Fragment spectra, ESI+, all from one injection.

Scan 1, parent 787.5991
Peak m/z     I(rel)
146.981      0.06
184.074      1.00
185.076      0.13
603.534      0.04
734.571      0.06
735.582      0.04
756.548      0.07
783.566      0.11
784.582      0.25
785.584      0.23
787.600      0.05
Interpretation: Best ion formula, uncertain: C44H85NO8P+. Likely class: Glycerophospholipids. The selected precursor is its M+1 isotope peak. Eluted at 10.7 min.

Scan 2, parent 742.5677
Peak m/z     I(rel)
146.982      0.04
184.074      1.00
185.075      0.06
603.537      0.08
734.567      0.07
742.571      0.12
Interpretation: Best ion formula, uncertain: C42H81NO7P+. A better scan would help confirm this. Eluted at 10.8 min.
Fragment ions: 603.537 = C39H71O4+ | 742.571 = C42H81NO7P+ precursor

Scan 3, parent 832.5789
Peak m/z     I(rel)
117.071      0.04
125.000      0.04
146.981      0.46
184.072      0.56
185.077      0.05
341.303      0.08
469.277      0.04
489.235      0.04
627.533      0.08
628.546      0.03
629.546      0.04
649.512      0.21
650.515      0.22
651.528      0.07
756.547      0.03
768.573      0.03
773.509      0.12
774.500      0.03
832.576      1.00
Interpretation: Best ion formula, uncertain: C46H84NNaO8P+. Likely class: Glycerophospholipids. Eluted at 10.8 min.
Fragment ions: 117.071 = C9H9+ | 341.303 = C21H41O3+ | 489.235 = C25H39NaO6P+ | 773.509 = C43H75NaO8P+ loss of C3H9N | 774.500 = C42H74NNaO8P+ loss of C4H10 | 832.576 = C46H84NNaO8P+ precursor

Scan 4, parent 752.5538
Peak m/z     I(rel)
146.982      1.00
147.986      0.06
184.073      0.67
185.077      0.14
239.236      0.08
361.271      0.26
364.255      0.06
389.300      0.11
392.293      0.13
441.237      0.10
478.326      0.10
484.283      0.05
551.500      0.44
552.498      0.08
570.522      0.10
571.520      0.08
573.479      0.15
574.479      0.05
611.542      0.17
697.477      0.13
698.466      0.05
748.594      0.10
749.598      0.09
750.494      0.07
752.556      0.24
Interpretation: Best ion formula, uncertain: C43H79NO7P+. Eluted at 10.8 min.
Fragment ions: 239.236 = C16H31O+ | 361.271 = C23H37O3+ | 441.237 = C23H38O6P+ | 478.326 = C24H49NO6P+ | 484.283 = C25H43NO6P+ | 552.498 = C34H66NO4+ | 611.542 = C41H71O3+ | 752.556 = C43H79NO7P+ precursor

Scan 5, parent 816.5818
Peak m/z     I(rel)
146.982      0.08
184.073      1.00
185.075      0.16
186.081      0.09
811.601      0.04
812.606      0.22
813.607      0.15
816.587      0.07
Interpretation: Best ion formula, uncertain: C46H84NNaO7P+. A better scan would help confirm this. Eluted at 10.8 min.

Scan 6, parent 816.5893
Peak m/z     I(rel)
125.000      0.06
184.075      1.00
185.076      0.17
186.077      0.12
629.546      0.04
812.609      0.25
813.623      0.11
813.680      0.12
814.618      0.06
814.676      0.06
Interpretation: Best ion formula, uncertain: C46H84NNaO7P+. A better scan would help confirm this. Eluted at 10.8 min.

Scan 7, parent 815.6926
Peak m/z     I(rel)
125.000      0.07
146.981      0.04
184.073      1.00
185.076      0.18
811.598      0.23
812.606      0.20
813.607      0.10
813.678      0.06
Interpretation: Tentatively the lipid SM 42:2;O2 (C47H93N2O6P, [M+H]+). The selected precursor is its M+2 isotope peak. Eluted at 10.9 min.

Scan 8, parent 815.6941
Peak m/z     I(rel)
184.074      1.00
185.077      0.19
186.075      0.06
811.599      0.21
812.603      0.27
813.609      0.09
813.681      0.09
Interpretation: Tentatively the lipid SM 42:2;O2 (C47H93N2O6P, [M+H]+). The selected precursor is its M+2 isotope peak. Eluted at 10.9 min.

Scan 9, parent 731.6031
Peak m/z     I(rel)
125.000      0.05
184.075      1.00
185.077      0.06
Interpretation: Composition C41H84N2O6P+; not identified further. Likely class: Sphingolipids. A better scan would help confirm this. Eluted at 11.0 min.

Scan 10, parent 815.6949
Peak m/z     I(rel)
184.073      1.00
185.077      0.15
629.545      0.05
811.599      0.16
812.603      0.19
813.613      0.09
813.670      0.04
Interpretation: Tentatively the lipid SM 42:2;O2 (C47H93N2O6P, [M+H]+). The selected precursor is its M+2 isotope peak. Eluted at 11.1 min.

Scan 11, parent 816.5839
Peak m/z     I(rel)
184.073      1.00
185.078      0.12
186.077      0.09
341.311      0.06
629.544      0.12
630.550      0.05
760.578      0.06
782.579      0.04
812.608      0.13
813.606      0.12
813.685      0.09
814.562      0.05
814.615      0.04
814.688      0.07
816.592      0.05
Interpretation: Best ion formula, uncertain: C46H84NNaO7P+. A better scan would help confirm this. Eluted at 11.1 min.

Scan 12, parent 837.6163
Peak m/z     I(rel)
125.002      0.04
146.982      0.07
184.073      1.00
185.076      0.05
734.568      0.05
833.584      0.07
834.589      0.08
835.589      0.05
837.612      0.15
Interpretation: Best ion formula, uncertain: C47H86N2O8P+. Another ion of the same compound would help confirm this. Eluted at 11.2 min.

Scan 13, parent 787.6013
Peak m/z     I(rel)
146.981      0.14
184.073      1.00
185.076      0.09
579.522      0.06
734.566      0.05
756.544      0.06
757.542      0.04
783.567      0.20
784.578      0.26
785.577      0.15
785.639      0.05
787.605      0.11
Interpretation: Composition C44H85NO8P+; not identified further. The selected precursor is its M+1 isotope peak. Eluted at 11.3 min.

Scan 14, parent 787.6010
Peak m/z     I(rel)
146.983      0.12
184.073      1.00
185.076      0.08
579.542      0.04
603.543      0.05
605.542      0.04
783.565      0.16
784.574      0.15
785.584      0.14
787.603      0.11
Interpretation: Best ion formula, uncertain: C44H85NO8P+. The selected precursor is its M+1 isotope peak. Eluted at 11.3 min.

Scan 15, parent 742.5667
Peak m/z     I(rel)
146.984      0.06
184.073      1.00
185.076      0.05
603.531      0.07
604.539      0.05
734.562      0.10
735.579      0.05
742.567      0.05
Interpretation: Best ion formula, uncertain: C40H82NNaO7P+. Another ion of the same compound would help confirm this. Eluted at 11.3 min.
Fragment ions: 604.539 = C35H75NO4P+ | 742.567 = C40H82NNaO7P+ precursor

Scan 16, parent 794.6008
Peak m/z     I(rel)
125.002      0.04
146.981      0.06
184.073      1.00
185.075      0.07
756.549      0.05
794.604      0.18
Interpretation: Probably PC O-38:5, C46H84NO7P, as [M+H]+. A better scan would help confirm this. Eluted at 11.3 min.

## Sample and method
Species: Homo sapiens
MS platform: maXis
Study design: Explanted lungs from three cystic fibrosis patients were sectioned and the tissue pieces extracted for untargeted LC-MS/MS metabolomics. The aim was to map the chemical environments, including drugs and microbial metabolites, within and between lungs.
Material: lung tissue
Clinical group: cystic fibrosis
Extract: ethyl acetate:methanol:water 2:2:1
Data set: Cystic Fibrosis Human lung tissue
